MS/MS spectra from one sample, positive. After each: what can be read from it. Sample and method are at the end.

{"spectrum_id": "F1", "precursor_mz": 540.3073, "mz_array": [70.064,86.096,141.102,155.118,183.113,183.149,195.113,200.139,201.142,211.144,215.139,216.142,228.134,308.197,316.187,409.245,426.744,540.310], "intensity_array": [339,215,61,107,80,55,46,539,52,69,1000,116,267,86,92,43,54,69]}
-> Low-mass fragments fit 141.102 C7H13N2O+, 86.096 C5H12N+, 70.064 C4H8N+. Eluted at 322 s.

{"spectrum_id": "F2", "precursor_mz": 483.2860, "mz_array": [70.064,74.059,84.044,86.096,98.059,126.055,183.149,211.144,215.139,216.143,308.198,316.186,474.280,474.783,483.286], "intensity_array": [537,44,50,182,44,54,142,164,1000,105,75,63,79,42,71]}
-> Low-mass fragments fit 126.055 C6H8NO2+, 86.096 C5H12N+, 70.064 C4H8N+. Eluted at 324 s.

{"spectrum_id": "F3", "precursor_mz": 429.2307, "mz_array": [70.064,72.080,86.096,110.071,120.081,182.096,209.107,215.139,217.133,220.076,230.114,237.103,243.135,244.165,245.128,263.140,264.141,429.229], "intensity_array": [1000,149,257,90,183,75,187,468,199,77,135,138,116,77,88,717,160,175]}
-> Low-mass fragments fit 120.081 C8H10N+, 110.071 C5H8N3+, 86.096 C5H12N+, 72.080 C4H10N+, 70.064 C4H8N+. Eluted at 324 s.

{"spectrum_id": "F4", "precursor_mz": 558.3271, "mz_array": [70.064,72.080,98.060,126.055,171.149,263.139,264.142,360.192,361.195,558.328], "intensity_array": [314,55,43,68,72,725,114,1000,199,78], "annotation": ["C4H8N+","C4H10N+","C5H8NO+","C6H8NO2+","C9H19N2O+","","","","","precursor"]}
-> Likely CC(C)C(N)C(=O)NC(C(=O)N1CCCC1C(=O)N1CCCC1C(=O)NC(Cc1ccccc1)C(=O)O)C(C)C or a close isomer (C29H43N5O6, [M+H]+). Class: Polypeptides. Eluted at 325 s.
Structure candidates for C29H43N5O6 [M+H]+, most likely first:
- CC(C)C(N)C(=O)NC(C(=O)N1CCCC1C(=O)N1CCCC1C(=O)NC(Cc1ccccc1)C(=O)O)C(C)C, p=79%
- something else, p=21%

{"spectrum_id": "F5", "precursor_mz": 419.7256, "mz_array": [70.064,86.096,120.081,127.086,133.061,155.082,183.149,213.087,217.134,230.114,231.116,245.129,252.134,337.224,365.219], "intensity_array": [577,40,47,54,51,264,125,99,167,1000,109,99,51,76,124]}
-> Low-mass fragments fit 127.086 C6H11N2O+, 70.064 C4H8N+. Eluted at 325 s.

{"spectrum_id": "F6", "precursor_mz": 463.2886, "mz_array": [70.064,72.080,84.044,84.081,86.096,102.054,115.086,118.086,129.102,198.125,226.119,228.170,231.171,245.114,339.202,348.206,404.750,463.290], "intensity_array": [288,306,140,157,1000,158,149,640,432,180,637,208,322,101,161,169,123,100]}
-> Low-mass fragments fit 129.102 C6H13N2O+, 118.086 C5H12NO2+, 115.086 C5H11N2O+, 102.054 C4H8NO2+, 86.096 C5H12N+, 84.081 C5H10N+, 84.044 C4H6NO+, 72.080 C4H10N+, 70.064 C4H8N+. Eluted at 328 s.

{"spectrum_id": "F7", "precursor_mz": 553.3334, "mz_array": [70.064,86.096,126.055,141.101,155.118,183.112,186.124,200.139,228.134,229.155,230.158,326.207,327.211,437.736,438.236,553.333], "intensity_array": [214,121,49,48,83,58,45,279,74,651,78,1000,166,81,54,117], "annotation": ["C4H8N+","C5H12N+","C6H8NO2+","C7H13N2O+","C8H15N2O+","C9H15N2O2+","C8H16N3O2+","C9H18N3O2+","C10H18N3O3+","C11H21N2O3+","","","","","C25H32N3O4+","precursor"]}
-> [M+H]+ of C26H44N6O7; a weak lead is CCC(C)C(NC(=O)C(N)CC(N)=O)C(=O)N1CCCC1C(=O)N1CCCC1C(=O)NC(CC(C)C)C(=O)O or something close to it. Class: Polypeptides. Eluted at 328 s.
Structure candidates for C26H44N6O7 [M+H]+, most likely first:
- CCC(C)C(NC(=O)C(N)CC(N)=O)C(=O)N1CCCC1C(=O)N1CCCC1C(=O)NC(CC(C)C)C(=O)O, p=30%
- CCC(C)C(NC(=O)C1CCCN1C(=O)C1CCCN1C(=O)C(NC(=O)C(N)CC(N)=O)C(C)CC)C(=O)O (in silico), p=10%
- something else, p=60%

{"spectrum_id": "F8", "precursor_mz": 1079.6062, "mz_array": [200.140,215.139,228.134,308.197,309.201,316.188,325.188,391.234,409.245,537.304,620.342,638.351,639.355,852.481,853.484,854.487,865.476,1079.608], "intensity_array": [43,51,82,158,29,28,65,40,97,64,40,141,41,286,123,31,51,1000], "annotation": ["","","C10H18N3O3+","C18H28O4+•","","","C16H21N8+","","C21H29N8O+","","","","","","","","","precursor"]}
-> [M+H]+ of C49H82N12O15; a weak lead is CCC(C)C(NC(=O)C(N)CC(N)=O)C(=O)N1CCCC1C(=O)N1CCCC1C(=O)NC(CC(C)C)C(=O)NC(C(=O)NC(CCC(N)=O)C(=O)NC(C(=O)N1CCCC1C(=O)NC(C(=O)O)C(C)C)C(C)O)C(C)O or something close to it. Class: Polypeptides. Eluted at 330 s.
Structure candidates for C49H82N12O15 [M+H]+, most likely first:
- CCC(C)C(NC(=O)C(N)CC(N)=O)C(=O)N1CCCC1C(=O)N1CCCC1C(=O)NC(CC(C)C)C(=O)NC(C(=O)NC(CCC(N)=O)C(=O)NC(C(=O)N1CCCC1C(=O)NC(C(=O)O)C(C)C)C(C)O)C(C)O, p=23%
- something else, p=77%

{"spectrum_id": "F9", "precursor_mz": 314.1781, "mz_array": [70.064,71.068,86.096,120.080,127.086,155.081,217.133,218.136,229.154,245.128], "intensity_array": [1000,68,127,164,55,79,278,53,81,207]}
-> Tentative formulas, best first: C16H28NO3S+ (42% of fragment height). Low-mass fragments fit 127.086 C6H11N2O+, 120.080 C8H10N+, 86.096 C5H12N+, 70.064 C4H8N+. Eluted at 334 s.

{"spectrum_id": "F10", "precursor_mz": 376.1857, "mz_array": [70.064,72.080,84.044,86.096,102.055,110.071,118.086,120.080,136.075,166.086,169.133,197.128,217.134,233.129,261.123,263.138,326.172,344.182], "intensity_array": [1000,244,152,81,99,104,162,772,378,151,241,100,78,118,108,198,92,67], "annotation": ["C4H8N+","C4H10N+","C4H6NO+","C5H12N+","C4H8NO2+","C5H8N3+","C5H12NO2+","C8H10N+","C8H10NO+","C9H12NO2+","C9H17N2O+","C10H17N2O2+","","","C14H17N2O3+","C14H19N2O3+","",""]}
-> Likely formula C19H25N3O5 ([M+H]+, ion C19H26N3O5+). Eluted at 334 s.

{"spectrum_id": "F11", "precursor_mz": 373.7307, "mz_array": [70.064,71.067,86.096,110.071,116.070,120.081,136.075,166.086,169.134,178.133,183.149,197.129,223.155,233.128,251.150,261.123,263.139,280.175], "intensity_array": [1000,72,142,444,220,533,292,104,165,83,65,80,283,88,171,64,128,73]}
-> Low-mass fragments fit 166.086 C9H12NO2+, 136.075 C8H10NO+, 120.081 C8H10N+, 116.070 C5H10NO2+, 110.071 C5H8N3+, 86.096 C5H12N+, 70.064 C4H8N+. Eluted at 334 s.

{"spectrum_id": "F12", "precursor_mz": 501.2676, "mz_array": [70.064,72.080,86.096,110.071,116.070,127.087,136.075,155.081,169.134,181.097,197.129,215.139,226.119,230.113,272.161,292.131,385.244,501.264], "intensity_array": [796,150,240,199,157,171,477,205,267,162,160,715,143,1000,538,149,97,126], "annotation": ["C4H8N+","C4H10N+","C5H12N+","C5H8N3+","C5H10NO2+","C6H11N2O+","C8H10NO+","C7H11N2O2+","C9H17N2O+","C9H13N2O2+","","C10H19N2O3+","","C9H16N3O4+","","","C18H33N4O5+","precursor"]}
-> Best ion formula, uncertain: C21H37N6O8+. This scan alone may not settle the call. Eluted at 335 s.

{"spectrum_id": "F13", "precursor_mz": 627.3489, "mz_array": [70.064,120.081,127.086,155.081,183.149,217.134,218.136,229.155,230.158,245.129,252.135,270.146,286.176,287.179,337.224,383.229,384.233,627.349], "intensity_array": [355,57,151,455,52,320,42,1000,110,129,48,41,406,63,44,331,60,775], "annotation": ["C4H8N+","C8H10N+","C6H11N2O+","C7H11N2O2+","C10H19N2O+","C13H17N2O+","","C11H21N2O3+","","","","","","","","","","precursor"]}
-> Likely Isoleucine, L-prolyl-phenylalanyl-prolylglycyl-prolyl-, CCC(C)C(NC(=O)C1CCCN1C(=O)CNC(=O)C1CCCN1C(=O)C(Cc1ccccc1)NC(=O)C1CCCN1)C(=O)O or a close isomer (C32H46N6O7, [M+H]+). Class: Polypeptides. Eluted at 336 s.
Structure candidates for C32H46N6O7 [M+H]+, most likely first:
- Isoleucine, L-prolyl-phenylalanyl-prolylglycyl-prolyl-, CCC(C)C(NC(=O)C1CCCN1C(=O)CNC(=O)C1CCCN1C(=O)C(Cc1ccccc1)NC(=O)C1CCCN1)C(=O)O, p=70%
- CC(C)CC(NC(=O)C1CCCN1C(=O)CNC(=O)C1CCCN1C(=O)C(Cc1ccccc1)NC(=O)C1CCCN1)C(=O)O (in silico), p=3%
- something else, p=27%

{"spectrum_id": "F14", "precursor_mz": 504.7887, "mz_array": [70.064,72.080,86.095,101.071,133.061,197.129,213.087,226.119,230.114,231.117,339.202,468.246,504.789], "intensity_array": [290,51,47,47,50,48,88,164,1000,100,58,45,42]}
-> Low-mass fragments fit 72.080 C4H10N+, 70.064 C4H8N+. Eluted at 337 s.

{"spectrum_id": "F15", "precursor_mz": 751.3647, "mz_array": [70.064,72.080,136.076,166.086,169.134,181.097,197.129,209.093,233.129,261.124,262.127,263.140,264.143,326.172,342.182,360.193,489.236,751.366], "intensity_array": [651,257,456,384,541,159,613,271,617,888,139,1000,149,755,197,277,327,996], "annotation": ["C4H8N+","C4H10N+","C8H10NO+","C9H12NO2+","C9H17N2O+","C9H13N2O2+","","","","C17H15N3+•","","C17H17N3+•","","","","","C29H33N2O5+","precursor"]}
-> Likely CC(C)C(NC(=O)C1CCCN1C(=O)C(N)Cc1ccc(O)cc1)C(=O)NC(CCC(=O)O)C(=O)N1CCCC1C(=O)NC(Cc1ccccc1)C(=O)O or a close isomer (C38H50N6O10, [M+H]+). Eluted at 339 s.
Structure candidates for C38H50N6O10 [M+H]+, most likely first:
- CC(C)C(NC(=O)C1CCCN1C(=O)C(N)Cc1ccc(O)cc1)C(=O)NC(CCC(=O)O)C(=O)N1CCCC1C(=O)NC(Cc1ccccc1)C(=O)O, p=72%
- CC(C)C(NC(=O)C(N)Cc1ccc(O)cc1)C(=O)N1CCCC1C(=O)NC(CCC(=O)O)C(=O)N1CCCC1C(=O)NC(Cc1ccccc1)C(=O)O, p=4%
- something else, p=24%

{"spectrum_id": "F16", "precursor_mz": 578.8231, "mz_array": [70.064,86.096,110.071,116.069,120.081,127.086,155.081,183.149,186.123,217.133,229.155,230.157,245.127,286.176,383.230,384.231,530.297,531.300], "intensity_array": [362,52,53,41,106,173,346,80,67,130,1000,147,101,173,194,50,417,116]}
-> Low-mass fragments fit 155.081 C7H11N2O2+, 120.081 C8H10N+, 110.071 C5H8N3+, 86.096 C5H12N+, 70.064 C4H8N+. Eluted at 339 s.

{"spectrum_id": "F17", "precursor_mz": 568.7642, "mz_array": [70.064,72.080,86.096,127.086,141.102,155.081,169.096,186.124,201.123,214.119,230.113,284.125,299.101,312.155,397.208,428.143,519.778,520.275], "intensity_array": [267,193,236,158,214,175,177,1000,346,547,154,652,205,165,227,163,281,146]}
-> Low-mass fragments fit 169.096 C8H13N2O2+, 155.081 C7H11N2O2+, 141.102 C7H13N2O+, 127.086 C6H11N2O+, 86.096 C5H12N+, 72.080 C4H10N+. Eluted at 340 s.

{"spectrum_id": "F18", "precursor_mz": 1008.5695, "mz_array": [101.070,197.128,226.119,230.114,325.187,339.203,438.272,468.246,469.249,567.314,568.318,581.330,652.403,680.398,681.400,779.465,780.468,1008.570], "intensity_array": [52,48,133,136,109,152,92,164,36,195,66,95,46,222,73,89,38,1000], "annotation": ["C4H9N2O+","C10H17N2O2+","C12H18O4+•","C10H12N7+","C16H21N8+","C17H23N8+","","","","","","","","","","","","precursor"]}
-> [M+H]+ of C46H77N11O14; a weak lead is CCC(C)C(NC(=O)C(CCC(=O)O)NC(=O)C(CC(C)C)NC(=O)C(CCC(N)=O)NC(=O)C1CCCN1C(=O)C(N)C(C)C)C(=O)NC(C(=O)N1CCCC1C(=O)NC(CC(N)=O)C(=O)O)C(C)C or something close to it. Eluted at 341 s.
Structure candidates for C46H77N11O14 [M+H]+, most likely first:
- CCC(C)C(NC(=O)C(CCC(=O)O)NC(=O)C(CC(C)C)NC(=O)C(CCC(N)=O)NC(=O)C1CCCN1C(=O)C(N)C(C)C)C(=O)NC(C(=O)N1CCCC1C(=O)NC(CC(N)=O)C(=O)O)C(C)C, p=26%
- something else, p=74%

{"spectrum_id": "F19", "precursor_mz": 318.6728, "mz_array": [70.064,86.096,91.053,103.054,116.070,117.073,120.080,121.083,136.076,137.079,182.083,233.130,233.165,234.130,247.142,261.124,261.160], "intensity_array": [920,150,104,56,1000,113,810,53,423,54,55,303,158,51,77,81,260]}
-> Low-mass fragments fit 116.070 C5H10NO2+, 103.054 C8H7+, 86.096 C5H12N+, 70.064 C4H8N+. Eluted at 342 s.

{"spectrum_id": "F20", "precursor_mz": 758.4067, "mz_array": [70.064,169.097,171.113,199.108,217.134,218.137,227.103,228.106,229.118,245.128,247.129,268.166,326.171,344.182,345.185,491.250,588.303,758.409], "intensity_array": [339,51,77,273,420,56,624,65,170,221,111,119,69,1000,168,63,128,771], "annotation": ["C4H8N+","C8H13N2O2+","C8H15N2O2+","C9H15N2O3+","C13H17N2O+","","","","","C14H17N2O2+","C11H15N6O+","C15H24O4+•","C16H20N7O+","C16H22N7O2+","","","","precursor"]}
-> Likely formula C37H55N7O10 ([M+H]+, ion C37H56N7O10+). Class: Carboxylic acids and derivatives. Eluted at 342 s.
Structure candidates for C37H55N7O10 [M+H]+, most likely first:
- CC(NC(=O)C(N)C(C)C)C(=O)N1CCCC1C(=O)NC(Cc1ccccc1)C(=O)N1CCCC1C(=O)NC(CCC(=O)O)C(=O)NC(C(=O)O)C(C)C (in silico), p=22%
- something else, p=78%

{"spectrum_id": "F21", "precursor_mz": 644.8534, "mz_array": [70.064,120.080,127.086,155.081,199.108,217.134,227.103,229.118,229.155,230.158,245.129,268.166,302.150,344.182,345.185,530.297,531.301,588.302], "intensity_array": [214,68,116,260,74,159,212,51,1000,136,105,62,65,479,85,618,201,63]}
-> Low-mass fragments fit 155.081 C7H11N2O2+, 127.086 C6H11N2O+, 120.080 C8H10N+, 70.064 C4H8N+. Eluted at 343 s.

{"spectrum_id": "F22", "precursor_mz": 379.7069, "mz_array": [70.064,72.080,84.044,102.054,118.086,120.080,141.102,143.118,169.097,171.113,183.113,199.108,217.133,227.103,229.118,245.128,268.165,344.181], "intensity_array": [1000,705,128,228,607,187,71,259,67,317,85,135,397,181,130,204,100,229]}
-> Low-mass fragments fit 171.113 C8H15N2O2+, 143.118 C7H15N2O+, 141.102 C7H13N2O+, 120.080 C8H10N+, 118.086 C5H12NO2+, 102.054 C4H8NO2+, 84.044 C4H6NO+, 72.080 C4H10N+, 70.064 C4H8N+. Eluted at 347 s.

{"spectrum_id": "F23", "precursor_mz": 765.4858, "mz_array": [70.064,86.096,147.076,169.134,183.149,185.165,197.129,211.144,213.160,229.155,244.129,245.132,310.213,326.245,440.251,530.296,765.486], "intensity_array": [120,86,129,131,51,123,71,86,257,170,1000,116,82,42,71,73,545], "annotation": ["C4H8N+","C5H12N+","C5H11N2O3+","C9H17N2O+","C10H19N2O+","C10H21N2O+","","C11H19N2O2+","","","","","","","","C27H40N5O6+","precursor"]}
-> Likely formula C37H64N8O9 ([M+H]+, ion C37H65N8O9+). Eluted at 347 s.

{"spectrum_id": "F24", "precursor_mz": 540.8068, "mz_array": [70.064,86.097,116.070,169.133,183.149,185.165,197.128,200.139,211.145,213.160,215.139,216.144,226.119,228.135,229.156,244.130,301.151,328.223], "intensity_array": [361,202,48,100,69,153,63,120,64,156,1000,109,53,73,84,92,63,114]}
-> Low-mass fragments fit 169.133 C9H17N2O+, 86.097 C5H12N+, 70.064 C4H8N+. Eluted at 350 s.

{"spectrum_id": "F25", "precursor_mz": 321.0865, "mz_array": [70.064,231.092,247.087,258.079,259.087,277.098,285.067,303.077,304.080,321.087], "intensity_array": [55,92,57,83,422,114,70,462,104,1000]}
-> Neutral losses: C2H2O3 to 247.087. Low-mass fragments fit 70.064 C4H8N+. Eluted at 353 s.

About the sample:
Source: Burkholderia cenocepacia
Acquired on: impact II
Sample metadata: medium: M9 minimal medium; extract: C18 SPE; genotype: wild type; method: positive mode, impact II; strain: J2315
Study: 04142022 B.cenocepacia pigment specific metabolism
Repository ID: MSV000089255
